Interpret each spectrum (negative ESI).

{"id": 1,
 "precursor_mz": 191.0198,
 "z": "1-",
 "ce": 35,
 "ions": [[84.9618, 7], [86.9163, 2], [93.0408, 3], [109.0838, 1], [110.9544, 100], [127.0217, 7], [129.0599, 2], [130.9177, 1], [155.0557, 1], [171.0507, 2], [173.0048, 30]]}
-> Ion formula probably C6H7O7-. This scan alone may not settle the call. Much of the strong signal is not assigned to this ion. Eluted at 17.6 min.

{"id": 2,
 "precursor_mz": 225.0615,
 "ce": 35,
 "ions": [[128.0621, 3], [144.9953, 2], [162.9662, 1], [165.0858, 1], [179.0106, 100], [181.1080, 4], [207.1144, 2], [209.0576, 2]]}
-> Ion formula probably C7H13O8-. This scan alone may not settle the call. Much of the strong signal is not assigned to this ion. Eluted at 18.5 min.

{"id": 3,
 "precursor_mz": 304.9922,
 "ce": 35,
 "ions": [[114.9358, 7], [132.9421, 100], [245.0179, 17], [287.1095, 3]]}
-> Reads as inorganic or metal-containing ion. Eluted at 17.5 min.

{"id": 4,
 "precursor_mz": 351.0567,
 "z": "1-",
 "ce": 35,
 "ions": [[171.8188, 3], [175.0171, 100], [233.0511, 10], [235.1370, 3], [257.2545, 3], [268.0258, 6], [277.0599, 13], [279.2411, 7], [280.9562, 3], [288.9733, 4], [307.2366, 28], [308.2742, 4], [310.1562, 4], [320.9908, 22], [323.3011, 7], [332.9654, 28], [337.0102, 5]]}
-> Ion formula probably C12H15O12-. Another ion of the same compound would help confirm this. Much of the strong signal is not assigned to this ion. Eluted at 18.3 min.

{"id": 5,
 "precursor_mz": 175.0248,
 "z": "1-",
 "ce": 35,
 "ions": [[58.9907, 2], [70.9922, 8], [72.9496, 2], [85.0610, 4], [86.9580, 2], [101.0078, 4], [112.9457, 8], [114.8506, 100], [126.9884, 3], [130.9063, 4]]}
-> Ion formula probably C6H7O6-. This scan alone may not settle the call. Much of the strong signal is not assigned to this ion. Eluted at 18.7 min.

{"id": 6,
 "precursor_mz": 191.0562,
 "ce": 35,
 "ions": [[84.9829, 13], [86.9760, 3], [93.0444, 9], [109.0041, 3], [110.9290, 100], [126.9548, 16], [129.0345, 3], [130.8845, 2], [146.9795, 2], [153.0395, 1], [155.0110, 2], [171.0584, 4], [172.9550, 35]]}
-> Ion formula probably C7H11O6-. This scan alone may not settle the call. Much of the strong signal is not assigned to this ion. Eluted at 19.0 min.

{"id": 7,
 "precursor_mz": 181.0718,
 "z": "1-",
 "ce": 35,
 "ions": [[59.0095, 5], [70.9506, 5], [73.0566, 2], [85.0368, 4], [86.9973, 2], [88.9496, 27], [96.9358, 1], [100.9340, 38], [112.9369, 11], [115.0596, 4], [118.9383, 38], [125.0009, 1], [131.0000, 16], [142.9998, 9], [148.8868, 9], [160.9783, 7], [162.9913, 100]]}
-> Ion formula probably C6H13O6-. Much of the strong signal is not assigned to this ion. Eluted at 18.4 min.

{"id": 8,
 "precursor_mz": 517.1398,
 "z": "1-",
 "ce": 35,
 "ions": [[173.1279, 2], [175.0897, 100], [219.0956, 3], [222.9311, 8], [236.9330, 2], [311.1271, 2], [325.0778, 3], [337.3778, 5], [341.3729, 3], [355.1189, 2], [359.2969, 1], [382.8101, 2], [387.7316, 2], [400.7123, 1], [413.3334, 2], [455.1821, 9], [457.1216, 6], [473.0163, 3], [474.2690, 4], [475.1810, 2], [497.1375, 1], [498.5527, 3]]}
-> Ion formula probably C18H29O17-. This scan alone may not settle the call. Much of the strong signal is not assigned to this ion. Eluted at 18.5 min.

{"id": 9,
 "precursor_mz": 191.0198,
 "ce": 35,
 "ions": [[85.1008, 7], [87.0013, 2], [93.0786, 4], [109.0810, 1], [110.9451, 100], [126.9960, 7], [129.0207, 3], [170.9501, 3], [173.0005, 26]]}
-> Ion formula probably C6H7O7-. This scan alone may not settle the call. Much of the strong signal is not assigned to this ion. Eluted at 18.1 min.

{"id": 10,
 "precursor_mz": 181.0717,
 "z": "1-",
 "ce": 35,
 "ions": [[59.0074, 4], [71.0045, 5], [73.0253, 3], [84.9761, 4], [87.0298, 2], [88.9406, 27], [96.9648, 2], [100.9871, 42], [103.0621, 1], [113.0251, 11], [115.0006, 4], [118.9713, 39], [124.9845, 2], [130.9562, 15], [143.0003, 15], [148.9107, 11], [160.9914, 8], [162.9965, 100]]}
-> Ion formula probably C6H13O6-. Much of the strong signal is not assigned to this ion. Eluted at 17.5 min.

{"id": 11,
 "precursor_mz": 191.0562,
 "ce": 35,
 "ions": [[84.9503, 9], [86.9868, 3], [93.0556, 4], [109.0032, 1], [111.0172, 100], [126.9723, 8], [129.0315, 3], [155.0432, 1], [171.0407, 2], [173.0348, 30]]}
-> Ion formula probably C7H11O6-. This scan alone may not settle the call. Much of the strong signal is not assigned to this ion. Eluted at 18.4 min.

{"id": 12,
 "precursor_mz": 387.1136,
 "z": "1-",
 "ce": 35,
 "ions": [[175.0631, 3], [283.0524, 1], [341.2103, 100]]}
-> Ion formula probably C13H23O13-. This scan alone may not settle the call. Much of the strong signal is not assigned to this ion. Eluted at 19.2 min.

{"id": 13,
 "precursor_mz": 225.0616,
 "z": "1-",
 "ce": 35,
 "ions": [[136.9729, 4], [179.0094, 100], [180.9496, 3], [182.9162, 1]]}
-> Ion formula probably C7H13O8-. This scan alone may not settle the call. Much of the strong signal is not assigned to this ion. Eluted at 18.9 min.

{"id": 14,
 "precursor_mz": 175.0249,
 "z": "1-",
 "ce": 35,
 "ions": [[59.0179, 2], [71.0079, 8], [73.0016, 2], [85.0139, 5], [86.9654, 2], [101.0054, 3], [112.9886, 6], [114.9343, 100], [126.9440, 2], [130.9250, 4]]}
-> Ion formula C6H7O6-; adduct and structure open. This scan alone may not settle the call. Much of the strong signal is not assigned to this ion. Eluted at 18.3 min.

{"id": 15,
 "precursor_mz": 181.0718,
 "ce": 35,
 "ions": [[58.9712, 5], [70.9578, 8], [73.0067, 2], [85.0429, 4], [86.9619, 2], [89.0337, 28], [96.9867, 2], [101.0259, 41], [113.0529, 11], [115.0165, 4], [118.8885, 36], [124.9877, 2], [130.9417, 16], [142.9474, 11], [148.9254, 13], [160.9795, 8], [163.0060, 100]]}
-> Ion formula probably C6H13O6-. Much of the strong signal is not assigned to this ion. Eluted at 18.9 min.

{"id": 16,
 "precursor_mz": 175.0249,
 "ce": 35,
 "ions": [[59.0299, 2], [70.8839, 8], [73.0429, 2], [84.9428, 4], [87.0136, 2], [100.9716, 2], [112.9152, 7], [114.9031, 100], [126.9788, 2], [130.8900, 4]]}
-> Reads as inorganic or metal-containing ion. This scan alone may not settle the call. Eluted at 17.9 min.

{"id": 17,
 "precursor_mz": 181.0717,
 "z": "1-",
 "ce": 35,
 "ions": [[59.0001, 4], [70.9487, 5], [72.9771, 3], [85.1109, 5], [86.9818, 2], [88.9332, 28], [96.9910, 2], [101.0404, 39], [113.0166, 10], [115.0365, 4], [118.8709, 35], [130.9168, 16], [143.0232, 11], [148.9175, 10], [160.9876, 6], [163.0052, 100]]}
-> Ion formula probably C6H13O6-. Much of the strong signal is not assigned to this ion. Eluted at 18.0 min.

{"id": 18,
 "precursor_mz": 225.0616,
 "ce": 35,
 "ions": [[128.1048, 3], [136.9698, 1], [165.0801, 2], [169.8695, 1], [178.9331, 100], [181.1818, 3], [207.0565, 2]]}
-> Ion formula probably C7H13O8-. This scan alone may not settle the call. Much of the strong signal is not assigned to this ion. Eluted at 17.8 min.

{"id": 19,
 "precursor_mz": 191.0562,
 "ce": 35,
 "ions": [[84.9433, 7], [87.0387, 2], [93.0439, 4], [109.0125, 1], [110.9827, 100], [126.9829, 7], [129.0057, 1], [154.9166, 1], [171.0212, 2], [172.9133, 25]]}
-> Ion formula probably C7H11O6-. Much of the strong signal is not assigned to this ion. The spectrum may be mixed. Eluted at 17.8 min.

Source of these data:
Listed for the study as a whole: Petroselinum crispum, blank sample
Acquired on: LTQ-FT (Thermo Fisher Scientific)
Run details: tissue: shoot; treatment: greenhouse grown; organism: Petroselinum crispum; cultivar: Paramount
Study: LC-MS analysis of parsley
Accession: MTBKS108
